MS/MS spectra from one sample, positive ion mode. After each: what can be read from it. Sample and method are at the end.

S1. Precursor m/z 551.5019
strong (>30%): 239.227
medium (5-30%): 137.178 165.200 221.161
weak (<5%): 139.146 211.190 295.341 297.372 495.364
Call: Best ion formula, uncertain: C35H67O4+. This scan alone may not settle the call. Retention time: 1697 s.

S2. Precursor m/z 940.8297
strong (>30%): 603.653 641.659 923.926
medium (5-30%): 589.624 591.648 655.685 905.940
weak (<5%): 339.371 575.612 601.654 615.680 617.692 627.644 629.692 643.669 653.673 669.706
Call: Best ion formula, uncertain: C60H110NO6+. This scan alone may not settle the call. Much of the strong signal is not assigned to this ion. Retention time: 1690 s.

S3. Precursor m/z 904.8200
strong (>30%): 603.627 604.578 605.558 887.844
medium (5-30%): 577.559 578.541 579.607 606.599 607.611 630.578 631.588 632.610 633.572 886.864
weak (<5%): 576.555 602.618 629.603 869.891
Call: Best ion formula, uncertain: C57H108NO6+. What was isolated is the M+2 isotope of that ion. Retention time: 1700 s.

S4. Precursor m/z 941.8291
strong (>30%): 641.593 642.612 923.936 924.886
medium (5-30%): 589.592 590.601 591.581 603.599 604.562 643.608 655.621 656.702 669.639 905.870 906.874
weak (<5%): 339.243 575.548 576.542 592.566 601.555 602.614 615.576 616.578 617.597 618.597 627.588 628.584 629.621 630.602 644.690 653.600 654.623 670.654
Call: Best ion formula, uncertain: C60H110NO6+. What was isolated is the M+1 isotope of that ion. Retention time: 1687 s.

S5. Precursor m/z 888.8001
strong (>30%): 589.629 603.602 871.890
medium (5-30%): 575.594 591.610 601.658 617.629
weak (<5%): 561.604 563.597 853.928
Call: Best ion formula, uncertain: C56H106NO6+. This scan alone may not settle the call. Retention time: 1677 s.

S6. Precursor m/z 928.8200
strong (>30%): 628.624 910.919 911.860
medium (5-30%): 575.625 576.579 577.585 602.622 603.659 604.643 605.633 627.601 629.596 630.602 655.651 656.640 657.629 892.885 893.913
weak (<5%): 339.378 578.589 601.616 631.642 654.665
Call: Best ion formula, uncertain: C59H108NO6+. What was isolated is the M+2 isotope of that ion. Retention time: 1677 s.

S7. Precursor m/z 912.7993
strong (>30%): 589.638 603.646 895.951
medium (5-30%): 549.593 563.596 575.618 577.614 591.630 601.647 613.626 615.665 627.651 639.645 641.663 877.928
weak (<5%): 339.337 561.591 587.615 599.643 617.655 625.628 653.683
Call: Fragment formulas: 613.626 C43H81O+, 603.646 C42H83O+. Best ion formula, uncertain: C58H106NO6+. Retention time: 1672 s.

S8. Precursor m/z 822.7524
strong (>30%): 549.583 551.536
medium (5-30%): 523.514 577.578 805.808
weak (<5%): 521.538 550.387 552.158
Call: Best ion formula, uncertain: C51H100NO6+. Retention time: 1673 s.

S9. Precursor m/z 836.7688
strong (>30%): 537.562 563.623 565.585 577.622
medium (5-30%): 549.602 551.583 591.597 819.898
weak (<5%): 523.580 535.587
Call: Best ion formula, uncertain: C52H102NO6+. This scan alone may not settle the call. Retention time: 1679 s.

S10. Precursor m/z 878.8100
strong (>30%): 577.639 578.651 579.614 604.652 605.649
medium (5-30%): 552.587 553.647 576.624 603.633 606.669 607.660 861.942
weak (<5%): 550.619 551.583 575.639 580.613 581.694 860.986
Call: Best ion formula, uncertain: C55H106NO6+. What was isolated is the M+2 isotope of that ion. Retention time: 1702 s.

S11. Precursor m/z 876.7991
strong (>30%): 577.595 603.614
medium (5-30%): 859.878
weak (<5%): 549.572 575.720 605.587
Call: Best ion formula, uncertain: C55H106NO6+. This scan alone may not settle the call. Retention time: 1692 s.

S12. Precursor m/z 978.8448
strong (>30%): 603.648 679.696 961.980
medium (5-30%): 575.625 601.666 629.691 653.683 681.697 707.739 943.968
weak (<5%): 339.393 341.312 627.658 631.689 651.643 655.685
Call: Best ion formula, uncertain: C63H112NO6+. This scan alone may not settle the call. Much of the strong signal is not assigned to this ion. Retention time: 1684 s.

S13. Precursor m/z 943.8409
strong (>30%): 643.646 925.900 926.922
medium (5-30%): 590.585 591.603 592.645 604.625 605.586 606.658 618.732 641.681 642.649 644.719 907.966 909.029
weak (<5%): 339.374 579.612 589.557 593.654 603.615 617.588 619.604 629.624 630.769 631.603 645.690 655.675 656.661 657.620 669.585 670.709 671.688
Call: Best ion formula, uncertain: C59H111N2O6+. This ion alone may not settle the call. Much of the strong signal is not assigned to this ion. Retention time: 1694 s.

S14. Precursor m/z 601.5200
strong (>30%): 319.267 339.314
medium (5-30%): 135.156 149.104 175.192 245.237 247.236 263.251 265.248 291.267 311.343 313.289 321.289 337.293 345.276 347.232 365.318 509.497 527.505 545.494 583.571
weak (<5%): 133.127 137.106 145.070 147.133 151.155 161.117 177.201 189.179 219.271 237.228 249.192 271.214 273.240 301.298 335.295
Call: Best ion formula, uncertain: C39H69O4+. This scan alone may not settle the call. Much of the strong signal is not assigned to this ion. Retention time: 1674 s.

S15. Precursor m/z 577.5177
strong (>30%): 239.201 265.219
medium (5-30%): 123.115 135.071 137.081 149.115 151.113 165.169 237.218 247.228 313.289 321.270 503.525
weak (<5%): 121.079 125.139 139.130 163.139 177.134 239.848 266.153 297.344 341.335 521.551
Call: Main product ions: 313.289 C23H37+, 247.228 C14H31O3+, 239.201 C15H27O2+. Best ion formula, uncertain: C37H69O4+. Retention time: 1695 s.

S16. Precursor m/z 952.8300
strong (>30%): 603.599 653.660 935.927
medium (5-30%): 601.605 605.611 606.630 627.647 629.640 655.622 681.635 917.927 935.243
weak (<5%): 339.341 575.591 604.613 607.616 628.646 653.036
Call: Peaks explained: 655.622 C41H83O5+, 653.660 C46H85O+, 627.647 C44H83O+. Best ion formula, uncertain: C61H110NO6+. Much of the strong signal is not assigned to this ion. Retention time: 1678 s.

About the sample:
Organism or sample type: Homo sapiens
MS platform: LTQ Orbitrap Velos
This injection: treatment: mock infection (no virus); method: lipidomics LC-MS/MS positive mode, LTQ Orbitrap Velos; extract: chloroform/methanol lipid phase (MPLEx); time: 24 h; material: hepatocarcinoma cell line cells
Dataset: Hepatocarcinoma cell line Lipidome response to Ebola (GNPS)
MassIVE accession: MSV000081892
